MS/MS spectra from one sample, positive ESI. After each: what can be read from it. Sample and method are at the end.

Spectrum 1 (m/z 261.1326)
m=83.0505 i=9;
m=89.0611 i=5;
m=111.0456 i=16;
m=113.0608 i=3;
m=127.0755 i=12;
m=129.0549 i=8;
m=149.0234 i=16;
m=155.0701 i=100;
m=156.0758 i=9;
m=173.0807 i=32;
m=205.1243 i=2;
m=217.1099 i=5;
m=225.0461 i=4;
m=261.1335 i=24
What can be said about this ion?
Reads as magnesium adduct ion (MgC12H19N3O2+). tR 8 s.

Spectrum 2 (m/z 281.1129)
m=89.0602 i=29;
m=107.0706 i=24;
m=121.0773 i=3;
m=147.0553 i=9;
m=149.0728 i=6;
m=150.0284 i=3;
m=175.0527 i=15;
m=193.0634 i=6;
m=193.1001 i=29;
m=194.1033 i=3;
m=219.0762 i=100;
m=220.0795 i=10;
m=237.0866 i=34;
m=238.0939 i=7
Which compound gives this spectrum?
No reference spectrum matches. Formula candidates: C13H17N2O5+, score 0.74. If right, neutral C13H16N2O5, [M+H]+. If C13H17N2O5+: fragments: 237.0866 C11H13N2O4+, 219.0762 C11H11N2O3+, 193.1001 C10H13N2O2+, 175.0527 C9H7N2O2+, 107.0706 C4H11O3+, 89.0602 C4H9O2+. tR 9 s.

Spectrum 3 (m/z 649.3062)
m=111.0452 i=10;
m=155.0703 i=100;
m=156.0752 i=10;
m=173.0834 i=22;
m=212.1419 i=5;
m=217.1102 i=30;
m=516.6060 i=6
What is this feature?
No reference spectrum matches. Formula candidates: C28H50NaO15+, score 0.27. tR 9 s.

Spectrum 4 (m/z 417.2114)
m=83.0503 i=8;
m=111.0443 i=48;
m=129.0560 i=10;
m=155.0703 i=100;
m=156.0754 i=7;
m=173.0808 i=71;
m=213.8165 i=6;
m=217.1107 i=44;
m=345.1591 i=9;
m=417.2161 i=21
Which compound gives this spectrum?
Assigned ions: 173.0808 C8H13O4+, 155.0703 C8H11O3+, 111.0443 C6H7O2+. Ion C20H33O9+, likely [M+H]+ of C20H32O9; structure open. tR 9 s.
Candidates for C20H32O9 [M+H]+, with the chance of each: O=C1CCCCC(=O)OCCOCCOC(=O)CCCCC(=O)OCCCCO1 (in silico) (0.12) | CC1CCOC(=O)CCCCC(=O)OCCOCCOC(=O)CCCCC(=O)O1 (in silico) (0.03) | not listed (0.85)

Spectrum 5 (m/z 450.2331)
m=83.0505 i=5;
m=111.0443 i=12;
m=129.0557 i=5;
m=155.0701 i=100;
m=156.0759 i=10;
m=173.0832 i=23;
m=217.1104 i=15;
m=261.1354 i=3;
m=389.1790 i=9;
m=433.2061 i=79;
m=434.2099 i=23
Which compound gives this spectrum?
Main product ions: 433.2061 C20H33O10+, 389.1790 C18H29O9+, 173.0832 C8H13O4+, 155.0701 C8H11O3+, 111.0443 C6H7O2+, 83.0505 C5H7O+. [M+NH4]+ of C20H32O10, probably 1,4,7,14,17,20-hexaoxacyclohexacosane-8,13,21,26-tetrone, O=C1CCCCC(=O)OCCOCCOC(=O)CCCCC(=O)OCCOCCO1. Likely class: Carboxylic acids and derivatives. tR 10 s.
Candidates for C20H32O10 [M+NH4]+, with the chance of each: 1,4,7,14,17,20-hexaoxacyclohexacosane-8,13,21,26-tetrone, O=C1CCCCC(=O)OCCOCCOC(=O)CCCCC(=O)OCCOCCO1 (0.74) | not listed (0.26)

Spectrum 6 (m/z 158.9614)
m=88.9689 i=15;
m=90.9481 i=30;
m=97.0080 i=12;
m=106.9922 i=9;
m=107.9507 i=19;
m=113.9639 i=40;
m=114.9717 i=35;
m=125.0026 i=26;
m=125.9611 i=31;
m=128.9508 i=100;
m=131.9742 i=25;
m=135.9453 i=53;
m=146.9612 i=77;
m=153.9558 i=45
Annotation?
Reads as inorganic or metal-containing ion. tR 12 s.

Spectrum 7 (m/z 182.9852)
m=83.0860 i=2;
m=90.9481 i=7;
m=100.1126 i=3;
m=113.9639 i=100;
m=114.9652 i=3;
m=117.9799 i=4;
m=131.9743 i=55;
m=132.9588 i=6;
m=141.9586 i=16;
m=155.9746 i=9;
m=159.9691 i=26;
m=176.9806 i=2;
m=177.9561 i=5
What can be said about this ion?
Reads as inorganic or metal-containing ion. tR 12 s.

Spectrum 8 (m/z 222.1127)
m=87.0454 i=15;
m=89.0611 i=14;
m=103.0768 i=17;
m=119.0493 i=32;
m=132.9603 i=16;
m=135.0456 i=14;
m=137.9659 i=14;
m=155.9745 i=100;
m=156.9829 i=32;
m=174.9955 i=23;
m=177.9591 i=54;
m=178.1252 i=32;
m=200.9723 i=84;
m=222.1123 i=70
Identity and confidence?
Ion formula C12H16NO3+; adduct and structure open. A better scan would help confirm this. Some main peaks are unassigned, so the spectrum may be mixed. tR 13 s.

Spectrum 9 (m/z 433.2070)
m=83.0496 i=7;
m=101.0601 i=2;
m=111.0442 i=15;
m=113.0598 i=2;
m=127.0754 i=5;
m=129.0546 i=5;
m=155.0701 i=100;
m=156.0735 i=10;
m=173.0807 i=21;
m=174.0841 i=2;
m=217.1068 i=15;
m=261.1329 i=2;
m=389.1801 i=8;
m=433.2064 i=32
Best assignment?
Assigned ions: 173.0807 C8H13O4+, 155.0701 C8H11O3+. Tentatively 1,4,7,14,17,20-hexaoxacyclohexacosane-8,13,21,26-tetrone, O=C1CCCCC(=O)OCCOCCOC(=O)CCCCC(=O)OCCOCCO1 (C20H32O10, [M+H]+). Likely class: Carboxylic acids and derivatives. tR 13 s.
Candidates for C20H32O10 [M+H]+, with the chance of each: 1,4,7,14,17,20-hexaoxacyclohexacosane-8,13,21,26-tetrone, O=C1CCCCC(=O)OCCOCCOC(=O)CCCCC(=O)OCCOCCO1 (0.67) | not listed (0.33)

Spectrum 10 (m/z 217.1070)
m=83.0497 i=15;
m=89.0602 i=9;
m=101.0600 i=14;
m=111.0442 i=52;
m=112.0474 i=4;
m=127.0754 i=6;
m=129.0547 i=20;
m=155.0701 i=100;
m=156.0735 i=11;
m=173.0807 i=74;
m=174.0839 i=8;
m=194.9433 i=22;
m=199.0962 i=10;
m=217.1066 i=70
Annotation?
Ion formula probably C10H17O5+. tR 13 s.

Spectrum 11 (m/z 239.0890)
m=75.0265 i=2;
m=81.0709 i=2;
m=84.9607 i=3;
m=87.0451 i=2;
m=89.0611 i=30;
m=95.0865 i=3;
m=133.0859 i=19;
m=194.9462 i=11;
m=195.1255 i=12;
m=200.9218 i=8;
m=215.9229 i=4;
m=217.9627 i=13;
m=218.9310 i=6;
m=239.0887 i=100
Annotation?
Ion formula probably C10H16NaO5+. This ion alone may not settle the call. tR 14 s.

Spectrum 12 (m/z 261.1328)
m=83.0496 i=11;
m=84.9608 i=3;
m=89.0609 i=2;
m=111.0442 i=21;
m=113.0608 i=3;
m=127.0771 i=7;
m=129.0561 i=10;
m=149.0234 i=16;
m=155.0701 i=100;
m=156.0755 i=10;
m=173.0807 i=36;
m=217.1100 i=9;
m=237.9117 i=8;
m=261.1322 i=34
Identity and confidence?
Reads as magnesium adduct ion (MgC12H19N3O2+). tR 14 s.

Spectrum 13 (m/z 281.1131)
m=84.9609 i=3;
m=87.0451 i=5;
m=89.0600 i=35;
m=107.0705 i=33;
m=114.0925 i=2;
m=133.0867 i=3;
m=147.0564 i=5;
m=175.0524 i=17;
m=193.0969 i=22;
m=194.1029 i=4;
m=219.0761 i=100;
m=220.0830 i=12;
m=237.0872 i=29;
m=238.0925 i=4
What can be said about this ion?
Ion formula probably C13H17N2O5+. A better scan would help confirm this. tR 15 s.
Candidates for C13H18N2O6 [M+H-H2O]+, with the chance of each: Cc1ccc(NC(=O)OCCO)cc1NC(=O)OCCO (0.18) | not listed (0.82)

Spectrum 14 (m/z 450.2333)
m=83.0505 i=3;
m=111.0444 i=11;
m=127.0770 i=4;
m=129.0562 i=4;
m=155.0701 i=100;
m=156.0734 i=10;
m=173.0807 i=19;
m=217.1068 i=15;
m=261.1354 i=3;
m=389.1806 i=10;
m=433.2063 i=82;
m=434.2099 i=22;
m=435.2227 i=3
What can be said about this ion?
Peaks explained: 433.2063 C20H33O10+, 217.1068 C10H17O5+, 173.0807 C8H13O4+, 155.0701 C8H11O3+. [M+NH4]+ of C20H32O10, probably 1,4,7,14,17,20-hexaoxacyclohexacosane-8,13,21,26-tetrone, O=C1CCCCC(=O)OCCOCCOC(=O)CCCCC(=O)OCCOCCO1. Likely class: Carboxylic acids and derivatives. tR 16 s.
Candidates for C20H32O10 [M+NH4]+, with the chance of each: 1,4,7,14,17,20-hexaoxacyclohexacosane-8,13,21,26-tetrone, O=C1CCCCC(=O)OCCOCCOC(=O)CCCCC(=O)OCCOCCO1 (0.74) | not listed (0.26)

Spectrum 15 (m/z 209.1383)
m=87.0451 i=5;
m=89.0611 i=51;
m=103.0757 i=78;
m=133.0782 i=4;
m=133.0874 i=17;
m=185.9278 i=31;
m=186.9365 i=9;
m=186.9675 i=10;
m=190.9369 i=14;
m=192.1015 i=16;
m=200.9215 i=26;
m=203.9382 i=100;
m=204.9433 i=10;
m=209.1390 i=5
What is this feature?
Ion formula C9H21O5+; adduct and structure open. Some main peaks are unassigned, so the spectrum may be mixed. tR 16 s.

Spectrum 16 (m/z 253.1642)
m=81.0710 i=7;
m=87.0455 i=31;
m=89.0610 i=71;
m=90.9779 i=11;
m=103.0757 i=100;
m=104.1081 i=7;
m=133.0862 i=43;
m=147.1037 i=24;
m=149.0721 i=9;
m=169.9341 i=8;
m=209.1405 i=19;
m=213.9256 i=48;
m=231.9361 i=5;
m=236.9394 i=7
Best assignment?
Peaks explained: 133.0862 C6H13O3+, 103.0757 C5H11O2+, 89.0610 C4H9O2+, 87.0455 C4H7O2+. Tentatively 2,5,8,11,14-Pentaoxahexadecan-16-ol, COCCOCCOCCOCCOCCO or a related isomer (C11H24O6, [M+H]+). tR 18 s.
Candidates for C11H24O6 [M+H]+, with the chance of each: 2,5,8,11,14-Pentaoxahexadecan-16-ol, COCCOCCOCCOCCOCCO (0.39) | not listed (0.61)

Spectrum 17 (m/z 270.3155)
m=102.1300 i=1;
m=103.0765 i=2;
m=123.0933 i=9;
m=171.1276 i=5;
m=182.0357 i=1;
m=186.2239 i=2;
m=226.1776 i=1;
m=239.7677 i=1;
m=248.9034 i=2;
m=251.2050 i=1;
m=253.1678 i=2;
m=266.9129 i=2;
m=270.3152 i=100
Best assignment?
Main product ions: 186.2239 C12H28N+, 102.1300 C6H16N+. Ion formula probably C18H40N+. tR 18 s.

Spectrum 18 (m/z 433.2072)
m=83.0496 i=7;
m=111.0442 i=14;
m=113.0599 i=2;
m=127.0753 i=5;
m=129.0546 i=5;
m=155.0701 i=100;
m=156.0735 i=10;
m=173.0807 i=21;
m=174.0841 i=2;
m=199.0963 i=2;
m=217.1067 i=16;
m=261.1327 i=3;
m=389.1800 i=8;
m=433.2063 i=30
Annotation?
Fragment formulas: 217.1067 C10H17O5+, 173.0807 C8H13O4+, 155.0701 C8H11O3+, 111.0442 C6H7O2+. Tentatively 1,4,7,14,17,20-hexaoxacyclohexacosane-8,13,21,26-tetrone, O=C1CCCCC(=O)OCCOCCOC(=O)CCCCC(=O)OCCOCCO1 (C20H32O10, [M+H]+). Likely class: Carboxylic acids and derivatives. tR 19 s.
Candidates for C20H32O10 [M+H]+, with the chance of each: 1,4,7,14,17,20-hexaoxacyclohexacosane-8,13,21,26-tetrone, O=C1CCCCC(=O)OCCOCCOC(=O)CCCCC(=O)OCCOCCO1 (0.67) | not listed (0.33)

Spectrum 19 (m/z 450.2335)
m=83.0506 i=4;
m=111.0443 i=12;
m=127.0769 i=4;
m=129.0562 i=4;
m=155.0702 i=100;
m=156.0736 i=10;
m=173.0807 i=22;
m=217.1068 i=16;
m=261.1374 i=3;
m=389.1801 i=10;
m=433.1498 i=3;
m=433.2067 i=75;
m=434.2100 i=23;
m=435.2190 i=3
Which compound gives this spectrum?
Peaks explained: 433.2067 C20H33O10+, 389.1801 C18H29O9+, 217.1068 C10H17O5+, 173.0807 C8H13O4+, 155.0702 C8H11O3+, 111.0443 C6H7O2+. [M+NH4]+ of C20H32O10, probably 1,4,7,14,17,20-hexaoxacyclohexacosane-8,13,21,26-tetrone, O=C1CCCCC(=O)OCCOCCOC(=O)CCCCC(=O)OCCOCCO1. Likely class: Carboxylic acids and derivatives. tR 22 s.
Candidates for C20H32O10 [M+NH4]+, with the chance of each: 1,4,7,14,17,20-hexaoxacyclohexacosane-8,13,21,26-tetrone, O=C1CCCCC(=O)OCCOCCOC(=O)CCCCC(=O)OCCOCCO1 (0.74) | not listed (0.26)

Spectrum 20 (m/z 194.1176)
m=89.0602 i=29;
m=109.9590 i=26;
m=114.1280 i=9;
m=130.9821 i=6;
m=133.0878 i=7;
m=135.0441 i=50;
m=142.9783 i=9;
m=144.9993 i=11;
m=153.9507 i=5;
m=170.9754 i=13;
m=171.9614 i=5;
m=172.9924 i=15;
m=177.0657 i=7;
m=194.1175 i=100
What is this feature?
Ion formula probably C11H16NO2+. tR 22 s.

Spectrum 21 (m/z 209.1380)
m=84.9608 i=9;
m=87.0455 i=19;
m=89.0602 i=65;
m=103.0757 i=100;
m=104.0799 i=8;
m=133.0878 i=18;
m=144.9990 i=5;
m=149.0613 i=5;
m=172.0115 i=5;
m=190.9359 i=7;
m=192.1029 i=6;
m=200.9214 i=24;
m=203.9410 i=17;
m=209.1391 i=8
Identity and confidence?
Fragment formulas: 133.0878 C6H13O3+, 103.0757 C5H11O2+, 89.0602 C4H9O2+, 87.0455 C4H7O2+. [M+H]+ of C9H20O5, probably COCCOCCOCCOCCO. Likely class: Organooxygen compounds. tR 23 s.
Candidates for C9H20O5 [M+H]+, with the chance of each: COCCOCCOCCOCCO (0.75) | not listed (0.25)

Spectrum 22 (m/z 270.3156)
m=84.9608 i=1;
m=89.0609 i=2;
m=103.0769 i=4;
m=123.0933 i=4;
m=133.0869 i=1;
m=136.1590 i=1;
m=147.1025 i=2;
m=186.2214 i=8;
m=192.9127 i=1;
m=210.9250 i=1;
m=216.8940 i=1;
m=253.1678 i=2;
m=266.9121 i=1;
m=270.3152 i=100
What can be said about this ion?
Ion formula probably C18H40N+. A better scan would help confirm this. tR 24 s.

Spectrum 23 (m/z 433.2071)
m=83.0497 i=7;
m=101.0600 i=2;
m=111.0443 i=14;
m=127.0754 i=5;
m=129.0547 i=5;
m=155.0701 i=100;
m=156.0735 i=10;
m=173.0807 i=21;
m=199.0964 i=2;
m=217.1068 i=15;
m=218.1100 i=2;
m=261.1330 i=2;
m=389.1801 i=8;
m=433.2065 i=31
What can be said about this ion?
Peaks explained: 389.1801 C18H29O9+, 217.1068 C10H17O5+, 173.0807 C8H13O4+, 155.0701 C8H11O3+, 111.0443 C6H7O2+, 83.0497 C5H7O+. Tentatively 1,4,7,14,17,20-hexaoxacyclohexacosane-8,13,21,26-tetrone, O=C1CCCCC(=O)OCCOCCOC(=O)CCCCC(=O)OCCOCCO1 (C20H32O10, [M+H]+). Likely class: Carboxylic acids and derivatives. tR 24 s.
Candidates for C20H32O10 [M+H]+, with the chance of each: 1,4,7,14,17,20-hexaoxacyclohexacosane-8,13,21,26-tetrone, O=C1CCCCC(=O)OCCOCCOC(=O)CCCCC(=O)OCCOCCO1 (0.67) | not listed (0.33)

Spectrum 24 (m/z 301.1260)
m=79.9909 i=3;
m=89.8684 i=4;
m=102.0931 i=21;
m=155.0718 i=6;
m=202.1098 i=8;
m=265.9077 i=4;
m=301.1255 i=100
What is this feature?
Ion formula probably C10H17N6O5+. This ion alone may not settle the call. tR 25 s.

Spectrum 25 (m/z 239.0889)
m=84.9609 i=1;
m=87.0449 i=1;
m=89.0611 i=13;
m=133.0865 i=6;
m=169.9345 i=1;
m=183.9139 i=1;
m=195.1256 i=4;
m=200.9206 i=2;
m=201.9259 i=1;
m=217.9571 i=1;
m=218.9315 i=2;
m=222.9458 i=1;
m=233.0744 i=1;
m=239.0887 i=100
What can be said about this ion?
Reads as inorganic or metal-containing ion. A better scan would help confirm this. tR 25 s.

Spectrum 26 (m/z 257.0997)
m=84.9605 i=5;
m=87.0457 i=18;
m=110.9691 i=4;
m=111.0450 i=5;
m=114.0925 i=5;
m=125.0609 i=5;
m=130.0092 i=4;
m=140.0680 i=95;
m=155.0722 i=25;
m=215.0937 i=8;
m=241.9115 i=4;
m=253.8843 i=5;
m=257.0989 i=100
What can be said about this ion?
Ion formula C10H18NaO6+; adduct and structure open. This ion alone may not settle the call. tR 26 s.

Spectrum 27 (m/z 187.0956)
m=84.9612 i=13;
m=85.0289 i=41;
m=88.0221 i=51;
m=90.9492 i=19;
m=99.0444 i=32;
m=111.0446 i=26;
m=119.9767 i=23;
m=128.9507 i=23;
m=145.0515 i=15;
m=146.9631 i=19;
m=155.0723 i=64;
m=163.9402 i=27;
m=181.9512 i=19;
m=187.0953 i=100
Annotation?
Main product ions: 155.0723 C8H11O3+, 99.0444 C5H7O2+, 85.0289 C4H5O2+. Ion formula probably C9H15O4+. tR 26 s.

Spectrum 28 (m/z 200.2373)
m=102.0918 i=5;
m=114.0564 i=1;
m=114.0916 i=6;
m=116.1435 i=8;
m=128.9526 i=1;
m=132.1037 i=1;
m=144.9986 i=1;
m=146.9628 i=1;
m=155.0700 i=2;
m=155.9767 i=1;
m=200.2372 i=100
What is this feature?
Ion formula C13H30N+; adduct and structure open. A better scan would help confirm this. tR 27 s.

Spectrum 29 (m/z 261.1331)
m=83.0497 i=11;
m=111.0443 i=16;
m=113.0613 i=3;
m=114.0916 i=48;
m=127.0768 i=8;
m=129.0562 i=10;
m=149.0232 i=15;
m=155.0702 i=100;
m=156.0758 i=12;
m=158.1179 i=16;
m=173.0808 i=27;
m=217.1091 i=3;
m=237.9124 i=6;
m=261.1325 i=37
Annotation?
Reads as magnesium adduct ion (MgC12H19N3O2+). tR 27 s.

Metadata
Organism or sample type: Homo sapiens
Instrument: Q Exactive
Study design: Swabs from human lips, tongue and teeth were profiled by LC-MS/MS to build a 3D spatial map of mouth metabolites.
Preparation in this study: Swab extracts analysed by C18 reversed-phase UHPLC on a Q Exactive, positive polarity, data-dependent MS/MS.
Method: C18 RP-UHPLC, Q Exactive, positive mode
Material: mouth swab
Data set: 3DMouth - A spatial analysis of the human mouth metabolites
Tags: Human, Swab, Mouth, Teeth
Repository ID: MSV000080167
